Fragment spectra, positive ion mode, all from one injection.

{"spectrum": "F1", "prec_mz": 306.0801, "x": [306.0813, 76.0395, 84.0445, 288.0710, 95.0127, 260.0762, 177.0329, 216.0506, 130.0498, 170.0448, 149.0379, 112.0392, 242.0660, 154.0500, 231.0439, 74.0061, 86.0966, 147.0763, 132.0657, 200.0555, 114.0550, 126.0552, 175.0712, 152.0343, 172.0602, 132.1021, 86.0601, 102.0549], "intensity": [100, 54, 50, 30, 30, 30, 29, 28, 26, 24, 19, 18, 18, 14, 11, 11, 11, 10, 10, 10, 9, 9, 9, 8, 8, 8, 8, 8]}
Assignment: By mass alone: 154.0500 C7H8NO3+, 147.0763 C5H11N2O3+, 132.0657 C5H10NO3+, 130.0498 C5H8NO3+, 126.0552 C6H8NO2+, 114.0550 C5H8NO2+, 112.0392 C5H6NO2+, 102.0549 C4H8NO2+, 95.0127 C5H3O2+, 86.0966 C5H12N+, 86.0601 C4H8NO+, 84.0445 C4H6NO+, 76.0395 C2H6NO2+. Observed at 248 s.

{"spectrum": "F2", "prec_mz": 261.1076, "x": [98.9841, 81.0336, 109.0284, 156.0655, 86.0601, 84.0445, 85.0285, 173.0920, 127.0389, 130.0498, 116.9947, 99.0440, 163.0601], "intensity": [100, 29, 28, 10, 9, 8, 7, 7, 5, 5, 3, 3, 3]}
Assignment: The ion is C10H17N2O6+. This ion alone may not settle the call. Some main peaks are unassigned, so the spectrum may be mixed. Observed at 271 s.

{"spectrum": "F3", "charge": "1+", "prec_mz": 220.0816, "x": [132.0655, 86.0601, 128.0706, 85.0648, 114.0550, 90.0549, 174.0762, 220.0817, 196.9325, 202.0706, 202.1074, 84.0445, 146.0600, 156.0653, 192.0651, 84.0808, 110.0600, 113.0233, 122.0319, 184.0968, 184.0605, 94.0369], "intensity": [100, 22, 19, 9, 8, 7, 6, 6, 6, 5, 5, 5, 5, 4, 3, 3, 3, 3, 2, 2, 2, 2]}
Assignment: [M+H]+ of C8H13NO6, probably 2-(1-carboxyethylamino)pentanedioic acid, CC(NC(CCC(=O)O)C(=O)O)C(=O)O. Observed at 274 s.
Peaks: m/z 220.0817 C8H14NO6+ (precursor); m/z 202.0706 C8H12NO5+ (loss of H2O); m/z 174.0762 C7H12NO4+ (loss of CH2O2); m/z 132.0655 C5H10NO3+ (loss of C3H4O3); m/z 128.0706 C6H10NO2+ (loss of C2H4O4); m/z 114.0550 C5H8NO2+; m/z 90.0549 C3H8NO2+; m/z 86.0601 C4H8NO+; m/z 85.0648 C5H9O+; m/z 84.0445 C4H6NO+
Candidates for C8H13NO6 [M+H]+, with the chance of each: 75% 2-(1-carboxyethylamino)pentanedioic acid, CC(NC(CCC(=O)O)C(=O)O)C(=O)O; 4% 2-(1-carboxypropan-2-ylamino)butanedioic acid, CC(CC(=O)O)NC(CC(=O)O)C(=O)O; 21% something else

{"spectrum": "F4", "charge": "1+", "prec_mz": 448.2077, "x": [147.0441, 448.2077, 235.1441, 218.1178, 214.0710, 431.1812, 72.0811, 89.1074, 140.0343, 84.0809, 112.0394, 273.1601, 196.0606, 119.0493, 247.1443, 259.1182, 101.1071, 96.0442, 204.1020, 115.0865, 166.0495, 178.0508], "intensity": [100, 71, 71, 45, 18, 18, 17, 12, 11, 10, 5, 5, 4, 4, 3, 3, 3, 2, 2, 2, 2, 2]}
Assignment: Likely formula C22H29N3O7 ([M+H]+, ion C22H30N3O7+). Observed at 281 s.
Peaks: m/z 448.2077 C22H30N3O7+ (precursor); m/z 431.1812 C22H27N2O7+ (loss of NH3); m/z 273.1601 C16H21N2O2+; m/z 235.1441 C13H19N2O2+; m/z 218.1178 C13H16NO2+; m/z 214.0710 C9H12NO5+; m/z 196.0606 C9H10NO4+; m/z 147.0441 C9H7O2+; m/z 140.0343 C6H6NO3+; m/z 112.0394 C5H6NO2+; m/z 89.1074 C4H13N2+; m/z 84.0809 C5H10N+; m/z 72.0811 C4H10N+

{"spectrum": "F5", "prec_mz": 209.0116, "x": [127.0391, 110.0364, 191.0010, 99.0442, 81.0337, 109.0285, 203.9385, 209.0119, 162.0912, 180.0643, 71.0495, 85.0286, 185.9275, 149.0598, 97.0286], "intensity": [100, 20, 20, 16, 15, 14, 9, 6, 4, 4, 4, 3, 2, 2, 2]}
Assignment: Best ion formula, uncertain: C6H9O6S+. Observed at 311 s.
Peaks: m/z 209.0119 C6H9O6S+ (precursor); m/z 191.0010 C6H7O5S+ (loss of H2O); m/z 127.0391 C6H7O3+ (loss of H2O3S); m/z 110.0364 C6H6O2+•; m/z 109.0285 C6H5O2+ (loss of H4O4S); m/z 99.0442 C5H7O2+; m/z 81.0337 C5H5O+

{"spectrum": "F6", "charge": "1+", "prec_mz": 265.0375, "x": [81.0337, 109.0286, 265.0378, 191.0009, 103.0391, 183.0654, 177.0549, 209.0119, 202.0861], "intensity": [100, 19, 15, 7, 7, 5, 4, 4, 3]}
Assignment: Best ion formula, uncertain: C9H13O7S+. Observed at 316 s.
Peaks: m/z 265.0378 C9H13O7S+ (precursor); m/z 191.0009 C6H7O5S+ (loss of C3H6O2); m/z 183.0654 C9H11O4+ (loss of H2O3S); m/z 109.0286 C6H5O2+; m/z 103.0391 C4H7O3+; m/z 81.0337 C5H5O+

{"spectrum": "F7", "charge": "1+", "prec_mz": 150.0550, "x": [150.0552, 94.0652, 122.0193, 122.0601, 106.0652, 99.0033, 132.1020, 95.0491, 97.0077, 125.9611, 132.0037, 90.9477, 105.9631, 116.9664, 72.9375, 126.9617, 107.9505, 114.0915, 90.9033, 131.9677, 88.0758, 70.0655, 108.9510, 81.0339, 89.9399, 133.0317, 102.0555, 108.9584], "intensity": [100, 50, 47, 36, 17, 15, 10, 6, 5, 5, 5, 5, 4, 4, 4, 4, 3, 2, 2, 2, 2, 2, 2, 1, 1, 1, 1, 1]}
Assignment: Best ion formula, uncertain: C8H8NO2+. Possibly formed in the source. Observed at 320 s.
Peaks: m/z 150.0552 C8H8NO2+ (precursor); m/z 122.0601 C7H8NO+ (loss of CO); m/z 106.0652 C7H8N+ (loss of CO2); m/z 95.0491 C6H7O+ (loss of C2HNO); m/z 94.0652 C6H8N+ (loss of C2O2)

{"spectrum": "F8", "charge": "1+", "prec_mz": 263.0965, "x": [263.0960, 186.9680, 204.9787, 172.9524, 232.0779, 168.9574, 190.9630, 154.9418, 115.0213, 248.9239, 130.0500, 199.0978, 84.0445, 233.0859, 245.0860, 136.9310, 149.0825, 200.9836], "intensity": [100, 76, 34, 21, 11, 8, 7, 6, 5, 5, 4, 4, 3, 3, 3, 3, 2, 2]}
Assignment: Best ion formula, uncertain: C12H15N4OS+. Some main peaks are unassigned, so the spectrum may be mixed. Observed at 324 s.

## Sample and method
Source: Solanum lycopersicum
MS platform: Q Exactive
Sample: extract: methanol-water (1:1); method: Scherzo column, positive ESI, Q Exactive; material: Leaves
Data set: Tomato Endophyte Positive Mode
Keywords: Tomato, Endophyte
